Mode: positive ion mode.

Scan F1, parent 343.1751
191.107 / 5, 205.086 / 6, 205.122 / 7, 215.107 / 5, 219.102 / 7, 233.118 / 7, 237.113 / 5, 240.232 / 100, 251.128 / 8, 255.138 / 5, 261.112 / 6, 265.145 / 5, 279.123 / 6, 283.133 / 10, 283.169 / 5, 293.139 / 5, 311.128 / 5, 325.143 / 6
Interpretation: Tentative composition C17H27O7+. Another ion of the same compound would help confirm this. Much of the strong signal is not assigned to this ion. Retention time: 17.0 min.

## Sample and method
Source given for the study: environmental samples
Method: laboratory 24
Extract: PPL solid-phase extraction
Material: algae extract 45% in marine DOM
Dataset: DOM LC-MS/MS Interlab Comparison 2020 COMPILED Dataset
